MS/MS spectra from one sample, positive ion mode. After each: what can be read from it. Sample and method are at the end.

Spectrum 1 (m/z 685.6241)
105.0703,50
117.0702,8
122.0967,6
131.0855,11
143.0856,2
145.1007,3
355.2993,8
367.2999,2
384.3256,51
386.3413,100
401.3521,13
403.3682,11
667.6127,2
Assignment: Ion formula probably C44H81N2O3+. Observed at 35.0 min.

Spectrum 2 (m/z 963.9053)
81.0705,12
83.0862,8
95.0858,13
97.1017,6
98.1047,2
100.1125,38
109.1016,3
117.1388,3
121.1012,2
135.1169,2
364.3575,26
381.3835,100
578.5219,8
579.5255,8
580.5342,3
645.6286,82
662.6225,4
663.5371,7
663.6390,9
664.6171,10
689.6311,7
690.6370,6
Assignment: Ion formula probably C60H119N2O6+. Another ion of the same compound would help confirm this. Observed at 35.0 min.

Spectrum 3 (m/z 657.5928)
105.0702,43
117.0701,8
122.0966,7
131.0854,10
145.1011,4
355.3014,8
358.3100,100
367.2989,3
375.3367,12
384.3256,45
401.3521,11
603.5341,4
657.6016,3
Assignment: Ion formula probably C42H77N2O3+. Observed at 35.0 min.

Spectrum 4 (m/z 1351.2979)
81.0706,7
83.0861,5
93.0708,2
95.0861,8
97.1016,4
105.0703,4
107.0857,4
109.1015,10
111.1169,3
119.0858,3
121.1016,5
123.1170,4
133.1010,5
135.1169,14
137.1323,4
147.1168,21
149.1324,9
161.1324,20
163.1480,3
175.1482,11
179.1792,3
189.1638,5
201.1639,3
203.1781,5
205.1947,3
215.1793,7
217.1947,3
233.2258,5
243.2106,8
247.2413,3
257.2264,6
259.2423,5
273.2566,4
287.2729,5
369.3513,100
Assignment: Low-mass fragments fit 135.1169 C10H15+, 121.1016 C9H13+, 109.1015 C8H13+, 95.0861 C7H11+, 81.0706 C6H9+. No confident formula. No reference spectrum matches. Observed at 35.0 min.

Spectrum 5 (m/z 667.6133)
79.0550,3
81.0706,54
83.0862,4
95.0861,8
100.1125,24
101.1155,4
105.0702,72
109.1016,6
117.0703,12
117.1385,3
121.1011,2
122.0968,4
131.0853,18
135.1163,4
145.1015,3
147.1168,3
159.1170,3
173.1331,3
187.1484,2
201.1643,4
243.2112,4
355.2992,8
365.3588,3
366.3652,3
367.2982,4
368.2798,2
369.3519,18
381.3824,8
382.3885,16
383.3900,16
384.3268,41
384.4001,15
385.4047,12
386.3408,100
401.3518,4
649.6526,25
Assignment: Low-mass fragments fit 117.0703 C9H9+, 109.1016 C8H13+, 105.0702 C8H9+, 100.1125 C6H14N+, 95.0861 C7H11+, 81.0706 C6H9+. No confident formula. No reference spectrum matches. Observed at 35.1 min.

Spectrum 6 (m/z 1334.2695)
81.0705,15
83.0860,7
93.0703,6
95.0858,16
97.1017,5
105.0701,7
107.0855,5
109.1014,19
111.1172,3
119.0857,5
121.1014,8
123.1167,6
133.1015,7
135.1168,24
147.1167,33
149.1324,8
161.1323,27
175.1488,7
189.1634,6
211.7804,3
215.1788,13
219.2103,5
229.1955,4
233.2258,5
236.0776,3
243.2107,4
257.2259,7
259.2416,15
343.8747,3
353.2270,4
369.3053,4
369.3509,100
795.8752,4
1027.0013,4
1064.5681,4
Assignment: Low-mass fragments fit 135.1168 C10H15+, 133.1015 C10H13+, 121.1014 C9H13+, 119.0857 C9H11+, 109.1014 C8H13+, 105.0701 C8H9+, 95.0858 C7H11+, 93.0703 C7H9+, 83.0860 C6H11+, 81.0705 C6H9+. No confident formula. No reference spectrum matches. Observed at 35.1 min.

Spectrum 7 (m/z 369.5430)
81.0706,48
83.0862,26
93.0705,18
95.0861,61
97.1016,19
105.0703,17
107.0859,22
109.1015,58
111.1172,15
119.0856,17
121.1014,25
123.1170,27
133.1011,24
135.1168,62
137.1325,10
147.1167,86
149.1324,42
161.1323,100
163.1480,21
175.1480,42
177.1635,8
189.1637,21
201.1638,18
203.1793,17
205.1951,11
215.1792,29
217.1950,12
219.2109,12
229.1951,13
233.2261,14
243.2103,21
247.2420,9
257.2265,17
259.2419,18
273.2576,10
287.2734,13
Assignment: Low-mass fragments fit 123.1170 C9H15+, 121.1014 C9H13+, 119.0856 C9H11+, 111.1172 C8H15+, 109.1015 C8H13+, 107.0859 C8H11+, 105.0703 C8H9+, 97.1016 C7H13+, 95.0861 C7H11+, 93.0705 C7H9+, 83.0862 C6H11+, 81.0706 C6H9+. No confident formula. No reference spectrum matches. Observed at 35.1 min.

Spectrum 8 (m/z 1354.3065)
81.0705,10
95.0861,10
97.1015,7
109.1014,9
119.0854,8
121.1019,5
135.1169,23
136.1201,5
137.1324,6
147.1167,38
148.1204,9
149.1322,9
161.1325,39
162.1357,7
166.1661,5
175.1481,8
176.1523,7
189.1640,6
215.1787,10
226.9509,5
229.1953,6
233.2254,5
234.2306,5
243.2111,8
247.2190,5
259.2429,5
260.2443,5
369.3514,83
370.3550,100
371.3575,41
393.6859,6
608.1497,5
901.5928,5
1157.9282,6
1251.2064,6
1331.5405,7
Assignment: Low-mass fragments fit 135.1169 C10H15+, 121.1019 C9H13+, 109.1014 C8H13+, 97.1015 C7H13+, 95.0861 C7H11+, 81.0705 C6H9+. No confident formula. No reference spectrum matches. Observed at 35.1 min.

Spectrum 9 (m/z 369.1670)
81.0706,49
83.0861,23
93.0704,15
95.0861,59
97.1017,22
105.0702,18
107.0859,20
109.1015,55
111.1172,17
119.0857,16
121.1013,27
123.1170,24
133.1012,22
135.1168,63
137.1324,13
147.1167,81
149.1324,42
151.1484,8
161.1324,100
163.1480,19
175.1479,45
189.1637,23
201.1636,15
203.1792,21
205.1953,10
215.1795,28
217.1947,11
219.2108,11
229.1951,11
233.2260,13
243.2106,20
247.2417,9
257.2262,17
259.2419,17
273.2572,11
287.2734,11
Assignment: Low-mass fragments fit 151.1484 C11H19+, 133.1012 C10H13+, 123.1170 C9H15+, 121.1013 C9H13+, 119.0857 C9H11+, 111.1172 C8H15+, 109.1015 C8H13+, 107.0859 C8H11+, 105.0702 C8H9+, 97.1017 C7H13+, 95.0861 C7H11+, 93.0704 C7H9+, 83.0861 C6H11+, 81.0706 C6H9+. No confident formula. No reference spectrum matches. Observed at 35.1 min.

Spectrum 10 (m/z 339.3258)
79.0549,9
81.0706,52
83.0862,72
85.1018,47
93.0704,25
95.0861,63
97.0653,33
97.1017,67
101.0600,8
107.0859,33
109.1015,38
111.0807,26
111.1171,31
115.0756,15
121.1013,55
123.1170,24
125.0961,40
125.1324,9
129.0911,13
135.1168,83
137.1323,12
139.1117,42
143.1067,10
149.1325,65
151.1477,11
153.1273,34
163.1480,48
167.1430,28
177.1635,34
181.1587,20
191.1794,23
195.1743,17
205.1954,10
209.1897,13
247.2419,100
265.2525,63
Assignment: Ion formula C22H43O2+; adduct and structure open. Likely class: Fatty Acyls. Estimated probability 1.00. Observed at 35.1 min.
Peak assignments: 195.1743 C13H23O+ loss of C9H20O; 181.1587 C12H21O+ loss of C10H22O; 177.1635 C13H21+ loss of C9H22O2; 167.1430 C11H19O+ loss of C11H24O; 163.1480 C12H19+ loss of C10H24O2; 153.1273 C10H17O+ loss of C12H26O; 151.1477 C11H19+ loss of C11H24O2; 149.1325 C11H17+ loss of C11H26O2; 143.1067 C8H15O2+ loss of C14H28; 139.1117 C9H15O+; 137.1323 C10H17+; 135.1168 C10H15+; 129.0911 C7H13O2+; 125.1324 C9H17+; 125.0961 C8H13O+; 123.1170 C9H15+; 121.1013 C9H13+; 115.0756 C6H11O2+; 111.1171 C8H15+; 111.0807 C7H11O+; 109.1015 C8H13+; 107.0859 C8H11+; 101.0600 C5H9O2+; 97.1017 C7H13+; 97.0653 C6H9O+; 95.0861 C7H11+; 93.0704 C7H9+; 85.1018 C6H13+; 83.0862 C6H11+; 81.0706 C6H9+; 79.0549 C6H7+

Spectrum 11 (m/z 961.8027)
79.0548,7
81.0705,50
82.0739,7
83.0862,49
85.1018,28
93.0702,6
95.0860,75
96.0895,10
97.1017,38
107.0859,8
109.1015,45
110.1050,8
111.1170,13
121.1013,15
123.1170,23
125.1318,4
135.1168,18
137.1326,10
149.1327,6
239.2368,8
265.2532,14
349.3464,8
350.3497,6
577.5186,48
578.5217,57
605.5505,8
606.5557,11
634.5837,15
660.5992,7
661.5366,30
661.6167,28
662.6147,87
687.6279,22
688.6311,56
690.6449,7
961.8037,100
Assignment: Low-mass fragments fit 149.1327 C11H17+, 137.1326 C10H17+, 123.1170 C9H15+, 121.1013 C9H13+, 111.1170 C8H15+, 109.1015 C8H13+, 107.0859 C8H11+, 97.1017 C7H13+, 95.0860 C7H11+, 93.0702 C7H9+, 85.1018 C6H13+, 83.0862 C6H11+, 81.0705 C6H9+, 79.0548 C6H7+. No confident formula. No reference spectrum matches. Observed at 35.1 min.

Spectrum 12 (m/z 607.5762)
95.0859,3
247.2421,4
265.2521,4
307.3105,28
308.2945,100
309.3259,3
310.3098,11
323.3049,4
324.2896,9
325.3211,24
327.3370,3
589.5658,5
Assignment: Ion C38H75N2O3+, likely [M+H]+ of C38H74N2O3; structure open. Observed at 35.1 min.

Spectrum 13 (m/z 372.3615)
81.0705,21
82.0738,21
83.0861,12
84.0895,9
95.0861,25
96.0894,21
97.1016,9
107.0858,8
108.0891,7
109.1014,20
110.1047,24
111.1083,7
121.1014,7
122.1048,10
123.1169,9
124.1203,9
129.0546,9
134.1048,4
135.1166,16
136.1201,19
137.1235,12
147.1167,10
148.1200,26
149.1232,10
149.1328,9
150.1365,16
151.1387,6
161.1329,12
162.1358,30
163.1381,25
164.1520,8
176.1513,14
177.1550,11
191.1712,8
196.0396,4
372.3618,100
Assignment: Low-mass fragments fit 161.1329 C12H17+, 149.1328 C11H17+, 123.1169 C9H15+, 121.1014 C9H13+, 109.1014 C8H13+, 107.0858 C8H11+, 97.1016 C7H13+, 95.0861 C7H11+, 83.0861 C6H11+, 81.0705 C6H9+. No confident formula. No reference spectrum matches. Observed at 35.1 min.

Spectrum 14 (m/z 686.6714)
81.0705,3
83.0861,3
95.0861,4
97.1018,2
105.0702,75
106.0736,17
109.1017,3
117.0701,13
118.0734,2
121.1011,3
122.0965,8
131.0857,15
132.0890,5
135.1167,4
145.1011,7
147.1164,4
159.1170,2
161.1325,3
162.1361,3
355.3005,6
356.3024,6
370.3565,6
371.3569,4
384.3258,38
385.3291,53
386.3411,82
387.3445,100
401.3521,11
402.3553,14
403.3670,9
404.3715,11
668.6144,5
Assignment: Low-mass fragments fit 131.0857 C10H11+, 122.0965 C8H12N+, 117.0701 C9H9+, 105.0702 C8H9+. No confident formula. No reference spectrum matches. Observed at 35.1 min.

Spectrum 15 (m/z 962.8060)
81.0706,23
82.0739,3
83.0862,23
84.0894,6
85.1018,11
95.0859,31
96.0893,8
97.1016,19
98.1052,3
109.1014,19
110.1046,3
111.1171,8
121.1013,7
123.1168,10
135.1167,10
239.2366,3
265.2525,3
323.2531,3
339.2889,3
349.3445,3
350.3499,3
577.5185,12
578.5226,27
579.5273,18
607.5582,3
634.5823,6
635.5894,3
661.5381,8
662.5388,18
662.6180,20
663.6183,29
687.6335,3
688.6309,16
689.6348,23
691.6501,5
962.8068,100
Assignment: Low-mass fragments fit 123.1168 C9H15+, 121.1013 C9H13+, 111.1171 C8H15+, 109.1014 C8H13+, 97.1016 C7H13+, 95.0859 C7H11+, 85.1018 C6H13+, 83.0862 C6H11+, 81.0706 C6H9+. No confident formula. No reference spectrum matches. Observed at 35.1 min.

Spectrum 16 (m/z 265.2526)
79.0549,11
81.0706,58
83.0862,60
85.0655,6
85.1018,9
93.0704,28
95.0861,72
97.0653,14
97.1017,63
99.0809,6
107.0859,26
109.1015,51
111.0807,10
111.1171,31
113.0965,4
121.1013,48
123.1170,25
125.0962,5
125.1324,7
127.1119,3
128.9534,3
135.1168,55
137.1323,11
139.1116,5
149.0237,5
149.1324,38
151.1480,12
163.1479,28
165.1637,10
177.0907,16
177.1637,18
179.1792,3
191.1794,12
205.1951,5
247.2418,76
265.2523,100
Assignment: Ion formula C18H33O+; adduct and structure open. Estimated probability 1.00. Observed at 35.1 min.
Peak assignments: 265.2523 C18H33O+ precursor; 205.1951 C15H25+ loss of C3H8O; 191.1794 C14H23+ loss of C4H10O; 179.1792 C13H23+ loss of C5H10O; 177.1637 C13H21+ loss of C5H12O; 165.1637 C12H21+ loss of C6H12O; 163.1479 C12H19+ loss of C6H14O; 151.1480 C11H19+ loss of C7H14O; 149.1324 C11H17+ loss of C7H16O; 139.1116 C9H15O+ loss of C9H18; 137.1323 C10H17+ loss of C8H16O; 135.1168 C10H15+ loss of C8H18O; 125.1324 C9H17+ loss of C9H16O; 125.0962 C8H13O+ loss of C10H20; 123.1170 C9H15+ loss of C9H18O; 121.1013 C9H13+ loss of C9H20O; 113.0965 C7H13O+ loss of C11H20; 111.1171 C8H15+ loss of C10H18O; 111.0807 C7H11O+ loss of C11H22; 109.1015 C8H13+ loss of C10H20O; 107.0859 C8H11+ loss of C10H22O; 99.0809 C6H11O+ loss of C12H22; 97.1017 C7H13+ loss of C11H20O; 97.0653 C6H9O+ loss of C12H24; 95.0861 C7H11+ loss of C11H22O; 93.0704 C7H9+ loss of C11H24O; 85.1018 C6H13+ loss of C12H20O; 85.0655 C5H9O+ loss of C13H24; 83.0862 C6H11+ loss of C12H22O; 81.0706 C6H9+ loss of C12H24O; 79.0549 C6H7+ loss of C12H26O

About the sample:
Species: Homo sapiens
Mass spectrometer: Exactive (Thermo Scientific)
Study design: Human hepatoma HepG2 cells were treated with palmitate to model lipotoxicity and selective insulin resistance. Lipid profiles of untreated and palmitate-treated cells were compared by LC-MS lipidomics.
Extract: chloroform/methanol
Treatment: untreated control
Strain: HepG2
Material: hepatoma cells
Data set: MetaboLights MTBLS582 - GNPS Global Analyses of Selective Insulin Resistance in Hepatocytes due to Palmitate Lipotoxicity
